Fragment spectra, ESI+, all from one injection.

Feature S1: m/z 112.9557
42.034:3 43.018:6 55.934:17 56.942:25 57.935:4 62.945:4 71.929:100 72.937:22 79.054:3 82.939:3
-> Likely inorganic or metal-containing ion. (p = 0.80).

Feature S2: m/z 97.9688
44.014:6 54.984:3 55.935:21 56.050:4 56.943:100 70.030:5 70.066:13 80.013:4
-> Likely inorganic or metal-containing ion. (p = 0.80).

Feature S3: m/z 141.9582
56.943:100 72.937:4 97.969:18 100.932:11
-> Likely inorganic or metal-containing ion. (p = 0.80).

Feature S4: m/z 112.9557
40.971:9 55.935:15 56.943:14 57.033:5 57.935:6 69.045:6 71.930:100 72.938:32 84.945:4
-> Likely inorganic or metal-containing ion. (p = 0.80).

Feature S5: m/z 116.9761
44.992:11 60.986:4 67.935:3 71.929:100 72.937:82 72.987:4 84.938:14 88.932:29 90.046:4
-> Likely inorganic or metal-containing ion. (p = 0.80).

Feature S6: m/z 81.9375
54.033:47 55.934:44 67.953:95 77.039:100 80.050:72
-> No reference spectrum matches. No formula scored well.

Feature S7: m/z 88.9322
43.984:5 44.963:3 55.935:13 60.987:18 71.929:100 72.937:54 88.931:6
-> Likely inorganic or metal-containing ion. (p = 0.80).

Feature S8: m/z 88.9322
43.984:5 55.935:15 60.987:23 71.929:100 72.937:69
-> Likely inorganic or metal-containing ion. (p = 0.80).

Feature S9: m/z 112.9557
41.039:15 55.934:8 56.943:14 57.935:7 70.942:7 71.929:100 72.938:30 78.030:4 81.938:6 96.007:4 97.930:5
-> Likely inorganic or metal-containing ion. (p = 0.80).

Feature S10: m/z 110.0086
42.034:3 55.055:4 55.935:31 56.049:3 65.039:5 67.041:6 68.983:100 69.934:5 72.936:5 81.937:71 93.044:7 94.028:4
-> Likely inorganic or metal-containing ion. (p = 0.80).

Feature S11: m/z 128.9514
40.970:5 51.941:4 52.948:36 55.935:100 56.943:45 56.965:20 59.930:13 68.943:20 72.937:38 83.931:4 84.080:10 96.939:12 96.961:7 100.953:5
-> Likely inorganic or metal-containing ion. (p = 0.80).

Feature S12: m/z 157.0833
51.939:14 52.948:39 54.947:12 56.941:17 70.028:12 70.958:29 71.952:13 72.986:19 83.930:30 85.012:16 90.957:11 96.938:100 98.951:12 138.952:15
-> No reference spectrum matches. No formula scored well.

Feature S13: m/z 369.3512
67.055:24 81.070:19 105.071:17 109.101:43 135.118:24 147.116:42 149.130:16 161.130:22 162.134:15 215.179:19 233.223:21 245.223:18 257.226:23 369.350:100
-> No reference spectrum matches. No formula scored well. Fragments with one fitting formula: 147.116 C11H15+, 109.101 C8H13+, 81.070 C6H9+.

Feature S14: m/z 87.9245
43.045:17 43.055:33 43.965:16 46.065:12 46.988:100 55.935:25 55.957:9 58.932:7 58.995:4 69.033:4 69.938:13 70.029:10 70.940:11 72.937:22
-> Likely inorganic or metal-containing ion. (p = 0.80).

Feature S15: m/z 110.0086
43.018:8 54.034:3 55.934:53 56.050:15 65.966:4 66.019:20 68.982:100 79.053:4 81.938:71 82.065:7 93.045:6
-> Likely inorganic or metal-containing ion. (p = 0.80).

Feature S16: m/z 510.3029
86.097:6[C5H12N+] 110.071:24[C5H8N3+] 171.113:3 223.155:29[C11H19N4O+] 251.149:70 252.152:4 284.198:3 290.159:7 308.171:10[C14H22N5O3+] 373.246:5 393.260:5[C19H33N6O3+] 421.255:16[C20H33N6O4+ loss of C3H7NO2] 492.290:7[C23H38N7O5+ loss of H2O] 510.302:100[C23H40N7O6+ precursor]
-> [M+H]+ of C23H39N7O6; a weak lead is CC(C)CC(NC(=O)CNC(=O)C(CC(C)C)NC(=O)C(N)Cc1cnc[nH]1)C(=O)NC(C)C(=O)O or something close to it. (p = 0.52).
Structure candidates for C23H39N7O6 [M+H]+, most likely first: CC(C)CC(NC(=O)CNC(=O)C(CC(C)C)NC(=O)C(N)Cc1cnc[nH]1)C(=O)NC(C)C(=O)O, p=0.32; CCC(C)C(NC(=O)C(N)Cc1cnc[nH]1)C(=O)NCC(=O)NC(CC(C)C)C(=O)NC(C)C(=O)O (in silico), p=0.03; none of these, p=0.65

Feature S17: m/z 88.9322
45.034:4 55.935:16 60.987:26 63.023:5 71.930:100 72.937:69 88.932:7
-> Likely inorganic or metal-containing ion. (p = 0.80).

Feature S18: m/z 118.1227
44.050:40[C2H6N+ loss of C4H10O] 45.034:23[C2H5O+ loss of C4H11N] 58.066:100[C3H8N+ loss of C3H8O] 59.073:98 67.935:5 71.930:15 72.081:33[C4H10N+ loss of C2H6O] 72.937:24 73.938:7 74.097:16[C4H12N+ loss of C2H4O] 88.013:4 91.054:6 100.112:35[C6H14N+ loss of H2O] 118.122:23[C6H16NO+ precursor]
-> Likely N,N-Diethylethanolamine, CCN(CC)CCO (C6H15NO, [M+H]+). (p = 0.78).
Structure candidates for C6H15NO [M+H]+, most likely first: N,N-Diethylethanolamine, CCN(CC)CCO, p=0.78; none of these, p=0.22

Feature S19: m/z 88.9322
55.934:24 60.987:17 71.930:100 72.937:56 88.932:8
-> Likely inorganic or metal-containing ion. (p = 0.80).

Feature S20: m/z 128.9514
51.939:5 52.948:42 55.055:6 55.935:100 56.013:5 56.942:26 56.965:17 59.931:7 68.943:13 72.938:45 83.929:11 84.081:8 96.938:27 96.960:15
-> Likely inorganic or metal-containing ion. (p = 0.80).

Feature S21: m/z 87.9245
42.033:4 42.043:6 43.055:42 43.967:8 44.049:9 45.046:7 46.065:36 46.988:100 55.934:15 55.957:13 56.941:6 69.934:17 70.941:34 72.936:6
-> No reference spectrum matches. No formula scored well.

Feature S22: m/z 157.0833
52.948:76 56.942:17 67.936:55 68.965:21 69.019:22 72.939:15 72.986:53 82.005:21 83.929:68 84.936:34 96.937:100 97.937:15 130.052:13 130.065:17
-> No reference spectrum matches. No formula scored well.

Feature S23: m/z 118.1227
42.034:5[C2H4N+ loss of C4H12O] 44.050:36[C2H6N+ loss of C4H10O] 45.034:22[C2H5O+ loss of C4H11N] 55.054:4 58.065:79[C3H8N+ loss of C3H8O] 59.073:100 67.935:12 72.081:33[C4H10N+ loss of C2H6O] 72.937:16 74.096:8[C4H12N+ loss of C2H4O] 90.091:5[C4H12NO+ loss of C2H4] 91.054:15 100.112:20[C6H14N+ loss of H2O] 118.122:7[C6H16NO+ precursor]
-> Likely N,N-Diethylethanolamine, CCN(CC)CCO (C6H15NO, [M+H]+). (p = 0.79).
Structure candidates for C6H15NO [M+H]+, most likely first: N,N-Diethylethanolamine, CCN(CC)CCO, p=0.79; none of these, p=0.21

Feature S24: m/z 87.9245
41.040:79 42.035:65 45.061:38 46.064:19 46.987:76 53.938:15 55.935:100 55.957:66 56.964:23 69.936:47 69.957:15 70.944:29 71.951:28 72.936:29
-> Likely inorganic or metal-containing ion. (p = 0.80).

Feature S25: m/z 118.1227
44.050:32[C2H6N+ loss of C4H10O] 45.034:16[C2H5O+ loss of C4H11N] 55.935:4 58.065:68[C3H8N+ loss of C3H8O] 59.073:100 62.982:3 68.936:4 71.930:8 72.081:32[C4H10N+ loss of C2H6O] 72.936:12 73.938:9 74.096:8[C4H12N+ loss of C2H4O] 100.112:17[C6H14N+ loss of H2O] 118.122:6[C6H16NO+ precursor]
-> Likely N,N-Diethylethanolamine, CCN(CC)CCO (C6H15NO, [M+H]+). (p = 0.79).
Structure candidates for C6H15NO [M+H]+, most likely first: N,N-Diethylethanolamine, CCN(CC)CCO, p=0.79; none of these, p=0.21

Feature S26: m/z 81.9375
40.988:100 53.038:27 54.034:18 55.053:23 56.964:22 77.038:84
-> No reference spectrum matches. No formula scored well.

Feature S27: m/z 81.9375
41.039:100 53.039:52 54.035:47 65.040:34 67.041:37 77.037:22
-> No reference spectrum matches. No formula scored well.

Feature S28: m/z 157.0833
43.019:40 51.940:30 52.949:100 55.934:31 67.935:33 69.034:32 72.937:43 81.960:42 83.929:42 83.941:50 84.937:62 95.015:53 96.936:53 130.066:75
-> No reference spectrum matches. No formula scored well.

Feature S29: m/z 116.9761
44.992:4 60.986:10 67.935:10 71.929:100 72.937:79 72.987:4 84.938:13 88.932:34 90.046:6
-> Likely inorganic or metal-containing ion. (p = 0.80).

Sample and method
Species: Homo sapiens
Mass spectrometer: 6545 Q-TOF LC/MS
Data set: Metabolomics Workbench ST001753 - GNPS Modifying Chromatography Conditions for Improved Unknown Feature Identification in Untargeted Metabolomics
